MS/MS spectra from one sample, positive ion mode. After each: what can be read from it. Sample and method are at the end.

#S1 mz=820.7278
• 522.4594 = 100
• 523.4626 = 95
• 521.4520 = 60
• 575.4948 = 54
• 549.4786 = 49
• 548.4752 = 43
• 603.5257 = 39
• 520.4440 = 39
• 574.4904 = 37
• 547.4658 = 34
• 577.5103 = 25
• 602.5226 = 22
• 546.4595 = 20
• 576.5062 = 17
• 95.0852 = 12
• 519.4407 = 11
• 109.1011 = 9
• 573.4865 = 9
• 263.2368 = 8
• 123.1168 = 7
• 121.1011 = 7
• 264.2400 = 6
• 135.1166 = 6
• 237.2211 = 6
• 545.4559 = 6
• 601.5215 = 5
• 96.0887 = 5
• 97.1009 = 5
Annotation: Best ion formula, uncertain: C51H96NO6+. What was isolated is the M+2 isotope of that ion. RT = 1590 s

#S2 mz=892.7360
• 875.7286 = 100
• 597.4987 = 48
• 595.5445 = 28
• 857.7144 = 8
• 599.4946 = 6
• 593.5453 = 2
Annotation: Best ion formula, uncertain: C57H98NO6+. This scan alone may not settle the call. RT = 1548 s

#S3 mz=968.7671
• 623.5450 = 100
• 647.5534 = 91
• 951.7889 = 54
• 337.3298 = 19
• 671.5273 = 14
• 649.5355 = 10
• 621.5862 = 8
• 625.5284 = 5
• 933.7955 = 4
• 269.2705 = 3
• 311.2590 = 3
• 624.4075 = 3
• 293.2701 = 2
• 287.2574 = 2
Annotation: The ion is C63H102NO6+. This scan alone may not settle the call. (p = 0.97). RT = 1568 s.
Assigned peaks: 649.5355: C47H69O+; 647.5534: C48H71+

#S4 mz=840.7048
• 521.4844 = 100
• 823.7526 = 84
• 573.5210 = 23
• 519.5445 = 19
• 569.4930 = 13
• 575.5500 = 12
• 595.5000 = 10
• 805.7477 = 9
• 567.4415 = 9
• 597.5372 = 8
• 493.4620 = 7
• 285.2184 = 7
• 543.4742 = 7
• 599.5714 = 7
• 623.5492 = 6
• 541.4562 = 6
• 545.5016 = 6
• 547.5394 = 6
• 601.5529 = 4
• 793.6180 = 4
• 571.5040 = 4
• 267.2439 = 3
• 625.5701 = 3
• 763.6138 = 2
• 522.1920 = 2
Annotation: Best ion formula, uncertain: C53H94NO6+. RT = 1556 s

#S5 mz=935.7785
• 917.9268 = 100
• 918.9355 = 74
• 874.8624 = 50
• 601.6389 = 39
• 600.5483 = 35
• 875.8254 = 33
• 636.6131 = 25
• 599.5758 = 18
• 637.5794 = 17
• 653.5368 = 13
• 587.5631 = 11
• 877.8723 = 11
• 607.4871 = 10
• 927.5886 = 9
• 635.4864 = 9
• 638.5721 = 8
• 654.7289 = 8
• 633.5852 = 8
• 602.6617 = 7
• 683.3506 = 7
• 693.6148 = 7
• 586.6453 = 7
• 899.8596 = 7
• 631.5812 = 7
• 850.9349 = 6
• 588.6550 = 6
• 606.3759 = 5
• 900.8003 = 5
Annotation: Best ion formula, uncertain: C59H103N2O6+. Another ion of the same compound would help confirm this. RT = 1576 s

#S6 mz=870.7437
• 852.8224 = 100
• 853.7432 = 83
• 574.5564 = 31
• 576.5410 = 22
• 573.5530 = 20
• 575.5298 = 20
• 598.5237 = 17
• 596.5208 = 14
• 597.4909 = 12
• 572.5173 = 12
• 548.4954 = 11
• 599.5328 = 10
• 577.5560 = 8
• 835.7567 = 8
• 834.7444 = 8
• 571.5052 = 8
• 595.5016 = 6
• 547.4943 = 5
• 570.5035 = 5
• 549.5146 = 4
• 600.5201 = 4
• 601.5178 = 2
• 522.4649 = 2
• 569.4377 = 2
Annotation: The ion is C55H98NO6+. What was isolated is the M+2 isotope of that ion. RT = 1580 s

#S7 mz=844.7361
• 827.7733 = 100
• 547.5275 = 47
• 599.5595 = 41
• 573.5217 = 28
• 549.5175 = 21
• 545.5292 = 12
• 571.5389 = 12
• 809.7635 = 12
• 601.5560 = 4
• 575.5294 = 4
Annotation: Best ion formula, uncertain: C53H98NO6+. Some main peaks are unassigned, so the spectrum may be mixed. RT = 1597 s

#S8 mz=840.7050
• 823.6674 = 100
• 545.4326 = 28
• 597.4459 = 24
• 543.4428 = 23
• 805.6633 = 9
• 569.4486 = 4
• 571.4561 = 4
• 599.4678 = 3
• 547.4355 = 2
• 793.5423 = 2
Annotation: Best ion formula, uncertain: C53H94NO6+. RT = 1535 s

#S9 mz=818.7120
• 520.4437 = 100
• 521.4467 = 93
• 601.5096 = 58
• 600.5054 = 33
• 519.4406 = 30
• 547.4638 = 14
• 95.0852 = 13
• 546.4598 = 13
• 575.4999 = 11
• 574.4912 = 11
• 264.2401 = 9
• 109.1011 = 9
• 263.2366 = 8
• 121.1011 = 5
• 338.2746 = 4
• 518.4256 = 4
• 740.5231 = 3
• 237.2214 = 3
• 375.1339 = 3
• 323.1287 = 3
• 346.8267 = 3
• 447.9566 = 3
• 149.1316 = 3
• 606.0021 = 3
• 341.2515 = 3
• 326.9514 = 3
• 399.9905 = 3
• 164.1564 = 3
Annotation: The ion is C51H94NO6+. What was isolated is the M+2 isotope of that ion. RT = 1558 s

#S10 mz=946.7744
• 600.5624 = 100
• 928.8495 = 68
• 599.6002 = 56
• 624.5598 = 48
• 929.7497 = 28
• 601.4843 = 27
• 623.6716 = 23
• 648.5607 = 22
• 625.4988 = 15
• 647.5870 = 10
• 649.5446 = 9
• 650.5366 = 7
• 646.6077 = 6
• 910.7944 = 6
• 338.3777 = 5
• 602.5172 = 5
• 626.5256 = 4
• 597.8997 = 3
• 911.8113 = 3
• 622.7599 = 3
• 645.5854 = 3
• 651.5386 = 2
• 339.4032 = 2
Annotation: Best ion formula, uncertain: C61H102NO6+. What was isolated is the M+2 isotope of that ion. (p = 0.69). RT = 1581 s

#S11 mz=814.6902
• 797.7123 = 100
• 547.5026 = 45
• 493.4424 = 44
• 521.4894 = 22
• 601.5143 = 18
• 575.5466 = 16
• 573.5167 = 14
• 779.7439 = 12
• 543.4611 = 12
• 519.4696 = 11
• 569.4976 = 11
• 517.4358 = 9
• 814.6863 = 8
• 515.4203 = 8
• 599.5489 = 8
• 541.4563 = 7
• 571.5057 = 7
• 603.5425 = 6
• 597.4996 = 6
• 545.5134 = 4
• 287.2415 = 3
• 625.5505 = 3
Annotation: Best ion formula, uncertain: C51H92NO6+. Some main peaks are unassigned, so the spectrum may be mixed. RT = 1547 s

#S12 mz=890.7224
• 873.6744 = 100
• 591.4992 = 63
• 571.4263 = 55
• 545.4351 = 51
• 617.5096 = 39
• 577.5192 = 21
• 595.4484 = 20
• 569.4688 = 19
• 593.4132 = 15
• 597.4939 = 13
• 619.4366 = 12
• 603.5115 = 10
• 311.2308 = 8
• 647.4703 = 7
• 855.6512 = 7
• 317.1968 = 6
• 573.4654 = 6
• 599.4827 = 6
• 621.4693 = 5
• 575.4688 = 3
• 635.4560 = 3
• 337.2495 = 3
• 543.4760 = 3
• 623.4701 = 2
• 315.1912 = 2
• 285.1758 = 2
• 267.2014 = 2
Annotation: Best ion formula, uncertain: C57H96NO6+. RT = 1537 s

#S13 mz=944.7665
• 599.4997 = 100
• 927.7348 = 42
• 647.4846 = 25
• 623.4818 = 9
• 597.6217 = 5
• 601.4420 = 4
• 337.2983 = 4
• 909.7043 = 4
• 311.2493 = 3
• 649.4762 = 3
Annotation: The ion is C61H102NO6+. This scan alone may not settle the call. RT = 1578 s

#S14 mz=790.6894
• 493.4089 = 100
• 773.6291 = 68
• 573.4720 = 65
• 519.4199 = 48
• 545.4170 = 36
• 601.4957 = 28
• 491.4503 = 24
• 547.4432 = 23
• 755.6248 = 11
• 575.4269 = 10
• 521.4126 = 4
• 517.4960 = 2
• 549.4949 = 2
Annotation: The ion is C49H92NO6+. This scan alone may not settle the call. Some main peaks are unassigned, so the spectrum may be mixed. RT = 1555 s

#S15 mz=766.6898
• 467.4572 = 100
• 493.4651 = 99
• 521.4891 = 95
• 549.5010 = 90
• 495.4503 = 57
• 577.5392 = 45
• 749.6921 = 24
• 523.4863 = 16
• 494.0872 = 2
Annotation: The ion is C47H92NO6+. This scan alone may not settle the call. RT = 1586 s

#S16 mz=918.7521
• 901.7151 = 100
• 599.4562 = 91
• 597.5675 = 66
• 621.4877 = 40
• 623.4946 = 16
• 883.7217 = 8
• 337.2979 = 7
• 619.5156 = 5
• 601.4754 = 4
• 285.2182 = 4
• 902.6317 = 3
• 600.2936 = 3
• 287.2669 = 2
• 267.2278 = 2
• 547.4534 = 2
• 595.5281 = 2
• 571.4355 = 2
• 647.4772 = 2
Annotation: Best ion formula, uncertain: C59H100NO6+. (p = 0.85). RT = 1565 s.
Assigned peaks: 621.4877: C41H65O4+; 599.4562: C37H61NO5+•

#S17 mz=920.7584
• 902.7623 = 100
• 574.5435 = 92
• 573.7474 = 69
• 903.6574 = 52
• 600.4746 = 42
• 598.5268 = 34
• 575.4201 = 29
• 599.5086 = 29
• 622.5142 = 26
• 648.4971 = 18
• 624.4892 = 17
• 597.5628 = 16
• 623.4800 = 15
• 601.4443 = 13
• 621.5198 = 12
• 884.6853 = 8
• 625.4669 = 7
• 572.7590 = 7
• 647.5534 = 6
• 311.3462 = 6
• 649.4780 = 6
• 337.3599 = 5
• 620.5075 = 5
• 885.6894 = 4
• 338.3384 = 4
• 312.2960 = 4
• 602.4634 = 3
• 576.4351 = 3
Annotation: Best ion formula, uncertain: C59H100NO6+. What was isolated is the M+2 isotope of that ion. RT = 1570 s

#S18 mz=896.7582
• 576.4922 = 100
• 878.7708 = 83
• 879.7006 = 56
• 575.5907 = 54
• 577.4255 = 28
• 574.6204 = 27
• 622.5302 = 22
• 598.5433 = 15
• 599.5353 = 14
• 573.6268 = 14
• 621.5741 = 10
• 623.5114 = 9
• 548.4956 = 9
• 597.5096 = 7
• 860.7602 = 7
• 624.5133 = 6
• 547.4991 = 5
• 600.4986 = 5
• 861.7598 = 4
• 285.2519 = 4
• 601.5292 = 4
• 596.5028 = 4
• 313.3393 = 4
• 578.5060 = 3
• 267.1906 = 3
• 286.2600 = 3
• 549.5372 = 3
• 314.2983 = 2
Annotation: Best ion formula, uncertain: C57H100NO6+. What was isolated is the M+2 isotope of that ion. RT = 1595 s

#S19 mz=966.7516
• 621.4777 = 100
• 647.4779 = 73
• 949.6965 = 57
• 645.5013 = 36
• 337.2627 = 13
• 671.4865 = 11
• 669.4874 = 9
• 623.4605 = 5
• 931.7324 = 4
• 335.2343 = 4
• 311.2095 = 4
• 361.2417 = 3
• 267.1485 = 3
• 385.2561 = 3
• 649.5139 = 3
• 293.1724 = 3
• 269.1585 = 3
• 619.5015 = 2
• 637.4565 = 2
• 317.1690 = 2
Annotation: The ion is C63H100NO6+. This scan alone may not settle the call. RT = 1546 s

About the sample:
Sample origin: Homo sapiens
Preparation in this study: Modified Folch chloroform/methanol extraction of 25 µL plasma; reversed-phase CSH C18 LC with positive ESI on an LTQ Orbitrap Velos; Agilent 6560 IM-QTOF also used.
Sample metadata: extract: modified Folch chloroform/methanol; material: plasma; method: LC-MS positive mode, Orbitrap Velos, CSH column
Dataset: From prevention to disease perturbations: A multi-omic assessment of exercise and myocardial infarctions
